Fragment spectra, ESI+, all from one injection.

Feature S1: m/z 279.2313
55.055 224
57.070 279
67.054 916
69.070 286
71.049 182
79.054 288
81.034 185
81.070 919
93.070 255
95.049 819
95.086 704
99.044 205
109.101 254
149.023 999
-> Composition C18H31O2+; not identified further. Likely class: Fatty Acyls.
Peak formulas, by exact mass: 55.055 C4H7+ | 57.070 C4H9+ | 67.054 C5H7+ | 69.070 C5H9+ | 71.049 C4H7O+ | 79.054 C6H7+ | 81.034 C5H5O+ | 81.070 C6H9+ | 93.070 C7H9+ | 95.049 C6H7O+ | 95.086 C7H11+ | 99.044 C5H7O2+ | 109.101 C8H13+

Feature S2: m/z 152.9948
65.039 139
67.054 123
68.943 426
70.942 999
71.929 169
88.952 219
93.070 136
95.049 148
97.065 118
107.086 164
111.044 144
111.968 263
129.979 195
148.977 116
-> No confident match or formula.

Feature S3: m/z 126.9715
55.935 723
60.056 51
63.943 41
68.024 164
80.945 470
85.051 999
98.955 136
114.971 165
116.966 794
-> Reads as inorganic or metal-containing ion.

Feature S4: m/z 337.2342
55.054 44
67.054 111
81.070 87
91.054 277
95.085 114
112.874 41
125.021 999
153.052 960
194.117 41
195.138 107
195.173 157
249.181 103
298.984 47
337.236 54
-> Small ions: 95.085 C7H11+, 91.054 C7H7+, 81.070 C6H9+, 67.054 C5H7+.

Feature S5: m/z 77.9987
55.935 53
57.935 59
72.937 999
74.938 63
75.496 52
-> Reads as inorganic or metal-containing ion.

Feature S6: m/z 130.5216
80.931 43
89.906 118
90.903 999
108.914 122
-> Reads as inorganic or metal-containing ion.

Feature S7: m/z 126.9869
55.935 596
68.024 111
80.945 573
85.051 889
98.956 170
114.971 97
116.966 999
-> Reads as inorganic or metal-containing ion.

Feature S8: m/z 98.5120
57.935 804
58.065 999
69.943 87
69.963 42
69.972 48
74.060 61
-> Not annotated.

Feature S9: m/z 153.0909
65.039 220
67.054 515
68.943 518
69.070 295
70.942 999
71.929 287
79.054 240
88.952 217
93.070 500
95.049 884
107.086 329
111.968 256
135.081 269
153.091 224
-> Ion C9H13O2+, likely [M+H]+ of C9H12O2; structure open.
Possible structures for C9H12O2 [M+H]+ (probability): 2-Propenyl 2,4-hexadienoate, C=CCOC(=O)C=CC=CC 38% | prop-2-enyl 2-methylpenta-2,4-dienoate, C=CC=C(C)C(=O)OCC=C 3% | none of these 59%
Peak formulas, by exact mass: 65.039 C5H5+ loss of C4H8O2 | 67.054 C5H7+ loss of C4H6O2 | 69.070 C5H9+ loss of C4H4O2 | 79.054 C6H7+ loss of C3H6O2 | 93.070 C7H9+ loss of C2H4O2 | 95.049 C6H7O+ loss of C3H6O | 107.086 C8H11+ loss of CH2O2 | 135.081 C9H11O+ loss of H2O | 153.091 C9H13O2+ (precursor)

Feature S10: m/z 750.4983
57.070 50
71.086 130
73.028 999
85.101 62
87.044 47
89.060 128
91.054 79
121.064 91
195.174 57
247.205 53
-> Ion C38H72NO13+, likely [M+NH4]+ of C38H68O13; structure open. Likely class: Phenol ethers.
Possible structures for C38H68O13 [M+NH4]+ (probability): CCCCCCCCCc1ccc(OCCOCCOCCOCCOCCOCCOCCOCCOCCOCCOCCC(=O)O)cc1 13% | CCCCCCCCCc1ccc(OCCOCCOCCOCCOCCOCCOCCOCCOCCOCCOCC(=O)OC)cc1 10% | CCCCCCCCCc1ccc(OCCOCCOCCOCCOCCOCCOCCOCCOCCOCCOCCOC=O)cc1 (in silico) 10% | none of these 67%
Peak formulas, by exact mass: 57.070 C4H9+ | 71.086 C5H11+ | 73.028 C3H5O2+ | 85.101 C6H13+ | 87.044 C4H7O2+ | 89.060 C4H9O2+ | 91.054 C7H7+ | 121.064 C8H9O+ | 195.174 C13H23O+ | 247.205 C17H27O+

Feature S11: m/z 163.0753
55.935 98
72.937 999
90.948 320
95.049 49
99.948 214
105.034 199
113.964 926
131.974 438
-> Composition C10H11O2+; not identified further. Some main peaks are unassigned, so the spectrum may be mixed.

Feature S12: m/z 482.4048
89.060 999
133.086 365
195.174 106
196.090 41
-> Ion C25H56NO7+, likely [M+NH4]+ of C25H52O7; structure open. Likely class: Organooxygen compounds.
Possible structures for C25H52O7 [M+NH4]+ (probability): CCCCCCCCCCCCCOCCOCCOCCOCCOCCOCCO 27% | CCCCCCCCCCCC(C)OCCOCCOCCOCCOCCOCCO (in silico) 8% | none of these 65%
Peak formulas, by exact mass: 195.174 C13H23O+

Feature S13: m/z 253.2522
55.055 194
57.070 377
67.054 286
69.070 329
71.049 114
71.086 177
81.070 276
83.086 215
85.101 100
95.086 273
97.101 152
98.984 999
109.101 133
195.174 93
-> Composition C17H33O+; not identified further.
Peak formulas, by exact mass: 55.055 C4H7+ | 57.070 C4H9+ | 67.054 C5H7+ | 69.070 C5H9+ | 71.049 C4H7O+ | 71.086 C5H11+ | 81.070 C6H9+ | 83.086 C6H11+ | 85.101 C6H13+ | 95.086 C7H11+ | 97.101 C7H13+ | 109.101 C8H13+ | 195.174 C13H23O+ loss of C4H10

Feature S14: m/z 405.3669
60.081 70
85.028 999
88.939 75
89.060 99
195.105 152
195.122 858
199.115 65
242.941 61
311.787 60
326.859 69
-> Small ions: 89.060 C4H9O2+, 85.028 C4H5O2+, 60.081 C3H10N+.

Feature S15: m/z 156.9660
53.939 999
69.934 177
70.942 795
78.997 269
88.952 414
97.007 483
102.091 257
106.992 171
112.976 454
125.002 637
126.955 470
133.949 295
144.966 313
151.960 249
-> Reads as inorganic or metal-containing ion.

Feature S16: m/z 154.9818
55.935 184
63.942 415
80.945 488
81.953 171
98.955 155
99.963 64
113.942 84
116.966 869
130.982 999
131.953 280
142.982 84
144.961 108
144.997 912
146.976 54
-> Reads as inorganic or metal-containing ion.

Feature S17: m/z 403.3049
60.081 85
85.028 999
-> Ion formula probably C22H43O6+.
Possible structures for C22H42O6 [M+H]+ (probability): Span 40, CCCCCCCCCCCCCCCC(=O)OCC(O)C1OCC(O)C1O 13% | none of these 87%
Peak formulas, by exact mass: 85.028 C4H5O2+

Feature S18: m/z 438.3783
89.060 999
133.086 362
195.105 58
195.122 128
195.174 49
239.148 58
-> Ion C23H52NO6+, likely [M+NH4]+ of C23H48O6; structure open. Likely class: Organooxygen compounds.
Possible structures for C23H48O6 [M+NH4]+ (probability): 2-[2-[2-[2-(2-tridecoxyethoxy)ethoxy]ethoxy]ethoxy]ethanol, CCCCCCCCCCCCCOCCOCCOCCOCCOCCO 13% | CCCCCCCCCCCC(C)OCCOCCOCCOCCOCCO (in silico) 8% | CCCCCCCC(CCCCC)OCCOCCOCCOCCOCCO 3% | none of these 76%
Peak formulas, by exact mass: 195.122 C8H19O5+ | 195.174 C13H23O+ | 239.148 C10H23O6+

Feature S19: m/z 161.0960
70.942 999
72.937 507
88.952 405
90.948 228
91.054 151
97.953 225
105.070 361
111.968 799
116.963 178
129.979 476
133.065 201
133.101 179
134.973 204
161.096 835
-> Ion formula probably C11H13O+. Some main peaks are unassigned, so the spectrum may be mixed.

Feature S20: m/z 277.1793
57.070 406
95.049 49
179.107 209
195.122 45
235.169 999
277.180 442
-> [M+H]+ of C17H24O3; a weak lead is (2,6-ditert-butyl-4-formylphenyl) acetate, CC(=O)Oc1c(C(C)(C)C)cc(C=O)cc1C(C)(C)C or something close to it.
Possible structures for C17H24O3 [M+H]+ (probability): (2,6-ditert-butyl-4-formylphenyl) acetate, CC(=O)Oc1c(C(C)(C)C)cc(C=O)cc1C(C)(C)C 38% | (2,4-ditert-butyl-6-formylphenyl) acetate, CC(=O)Oc1c(C=O)cc(C(C)(C)C)cc1C(C)(C)C 5% | (3,6-ditert-butyl-2-formylphenyl) acetate, CC(=O)Oc1c(C(C)(C)C)ccc(C(C)(C)C)c1C=O 3% | CC(=O)OC=C1C=C(C(C)(C)C)C(=O)C(C(C)(C)C)=C1 3% | none of these 51%
Peak formulas, by exact mass: 57.070 C4H9+ | 95.049 C6H7O+ | 179.107 C11H15O2+ loss of C6H10O | 235.169 C15H23O2+ loss of C2H2O | 277.180 C17H25O3+ (precursor)

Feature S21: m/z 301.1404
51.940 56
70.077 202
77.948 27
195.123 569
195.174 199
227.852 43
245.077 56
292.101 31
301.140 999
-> Ion formula probably C16H22NaO4+.

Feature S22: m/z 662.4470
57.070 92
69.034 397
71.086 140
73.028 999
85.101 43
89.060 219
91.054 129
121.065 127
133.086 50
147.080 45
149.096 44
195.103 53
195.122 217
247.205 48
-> Ion C34H64NO11+, likely [M+NH4]+ of C34H60O11; structure open. Likely class: Benzene and substituted derivatives.
Possible structures for C34H60O11 [M+NH4]+ (probability): CCCCCCCCCc1ccc(OCCOCCOCCOCCOCCOCCOCCOCCOCCOC=O)cc1 (in silico) 14% | CCCCCCCCCc1ccc(OCCOCCOCCOCCOCCOCCOCCOCCOCCC(=O)O)cc1 13% | CCCCCCCCCc1ccc(OCCOCCOCCOCCOCCOCCOCCOCCOCC(=O)OC)cc1 5% | none of these 68%
Peak formulas, by exact mass: 57.070 C4H9+ | 69.034 C4H5O+ | 71.086 C5H11+ | 73.028 C3H5O2+ | 85.101 C6H13+ | 89.060 C4H9O2+ | 91.054 C7H7+ | 121.065 C8H9O+ | 133.086 C6H13O3+ | 147.080 C10H11O+ | 149.096 C10H13O+ | 195.122 C8H19O5+ | 247.205 C17H27O+

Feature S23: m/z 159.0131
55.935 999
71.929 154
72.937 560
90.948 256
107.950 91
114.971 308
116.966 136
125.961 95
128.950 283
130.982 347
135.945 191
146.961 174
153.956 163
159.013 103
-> Reads as inorganic or metal-containing ion.

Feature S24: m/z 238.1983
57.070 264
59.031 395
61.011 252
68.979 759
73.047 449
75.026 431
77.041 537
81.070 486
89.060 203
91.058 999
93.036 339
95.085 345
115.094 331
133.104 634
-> Unassigned.

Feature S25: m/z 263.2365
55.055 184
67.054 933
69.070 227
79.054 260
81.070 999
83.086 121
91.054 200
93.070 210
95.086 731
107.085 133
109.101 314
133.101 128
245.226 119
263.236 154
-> Composition C18H31O+; not identified further. Likely class: Fatty Acyls.
Peak formulas, by exact mass: 55.055 C4H7+ | 67.054 C5H7+ | 69.070 C5H9+ | 79.054 C6H7+ | 81.070 C6H9+ | 83.086 C6H11+ | 91.054 C7H7+ | 93.070 C7H9+ | 95.086 C7H11+ | 107.085 C8H11+ | 109.101 C8H13+ | 133.101 C10H13+ | 245.226 C18H29+ loss of H2O | 263.236 C18H31O+ (precursor)

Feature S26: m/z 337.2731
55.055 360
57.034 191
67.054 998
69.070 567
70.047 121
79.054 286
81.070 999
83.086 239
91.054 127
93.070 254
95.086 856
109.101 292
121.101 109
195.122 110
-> A weak lead: MG 18:2, C21H38O4, [M+H-H2O]+.
Peak formulas, by exact mass: 55.055 C4H7+ | 57.034 C3H5O+ | 67.054 C5H7+ | 69.070 C5H9+ | 79.054 C6H7+ | 81.070 C6H9+ | 83.086 C6H11+ | 91.054 C7H7+ | 93.070 C7H9+ | 95.086 C7H11+ | 109.101 C8H13+ | 121.101 C9H13+

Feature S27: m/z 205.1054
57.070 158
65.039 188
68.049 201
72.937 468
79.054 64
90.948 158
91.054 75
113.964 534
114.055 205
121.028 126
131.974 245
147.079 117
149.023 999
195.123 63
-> Small ions: 91.054 C7H7+, 79.054 C6H7+, 68.049 C4H6N+, 65.039 C5H5+, 57.070 C4H9+.

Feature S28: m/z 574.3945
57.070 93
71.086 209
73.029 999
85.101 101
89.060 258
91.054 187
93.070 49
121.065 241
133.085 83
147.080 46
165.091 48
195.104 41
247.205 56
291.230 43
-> [M+NH4]+ of C30H52O9; a weak lead is CCCCCCCCCc1ccc(OCCOCCOCCOCCOCCOCCOCCC(=O)O)cc1 or something close to it.
Possible structures for C30H52O9 [M+NH4]+ (probability): CCCCCCCCCc1ccc(OCCOCCOCCOCCOCCOCCOCCC(=O)O)cc1 21% | CCCCCCCCCc1ccc(OCCOCCOCCOCCOCCOCCOCCOC=O)cc1 (in silico) 5% | none of these 74%
Peak formulas, by exact mass: 57.070 C4H9+ | 71.086 C5H11+ | 73.029 C3H5O2+ | 85.101 C6H13+ | 89.060 C4H9O2+ | 91.054 C7H7+ | 93.070 C7H9+ | 121.065 C8H9O+ | 133.085 C6H13O3+ | 147.080 C10H11O+ | 165.091 C10H13O2+ | 247.205 C17H27O+

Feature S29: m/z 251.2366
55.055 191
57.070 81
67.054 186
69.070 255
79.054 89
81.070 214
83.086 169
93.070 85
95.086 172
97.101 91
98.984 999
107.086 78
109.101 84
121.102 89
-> Composition C17H31O+; not identified further.
Peak formulas, by exact mass: 55.055 C4H7+ | 57.070 C4H9+ | 67.054 C5H7+ | 69.070 C5H9+ | 79.054 C6H7+ | 81.070 C6H9+ | 83.086 C6H11+ | 93.070 C7H9+ | 95.086 C7H11+ | 97.101 C7H13+ | 107.086 C8H11+ | 109.101 C8H13+ | 121.102 C9H13+
